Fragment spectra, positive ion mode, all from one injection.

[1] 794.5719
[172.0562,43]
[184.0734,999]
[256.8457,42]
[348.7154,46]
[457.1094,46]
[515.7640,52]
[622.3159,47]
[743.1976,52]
Ion formula probably C45H81NO8P+. Class: Glycerophospholipids. (p = 0.80).
Peak formulas, by exact mass: 184.0734 C5H15NO4P+

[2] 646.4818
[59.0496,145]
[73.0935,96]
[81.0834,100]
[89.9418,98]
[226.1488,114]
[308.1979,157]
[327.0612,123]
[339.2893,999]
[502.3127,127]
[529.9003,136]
Ion formula probably C35H69NO7P+. Class: Glycerophospholipids. (p = 0.72).
Peak formulas, by exact mass: 339.2893 C21H39O3+ | 308.1979 C14H31NO4P+ | 59.0496 C3H7O+

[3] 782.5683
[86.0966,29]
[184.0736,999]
Probably PC 36:4, C44H80NO8P, as [M+H]+. (p = 0.74).
Peak formulas, by exact mass: 184.0736 C5H15NO4P+

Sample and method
Sample origin: Homo sapiens
MS platform: Thermo Q Exactive Orbitrap
Material: LNCaP AI cells
Extract: butanol-methanol (1:1)
Strain: LNCaP AI
Method: positive polarity, reversed-phase C18
Sample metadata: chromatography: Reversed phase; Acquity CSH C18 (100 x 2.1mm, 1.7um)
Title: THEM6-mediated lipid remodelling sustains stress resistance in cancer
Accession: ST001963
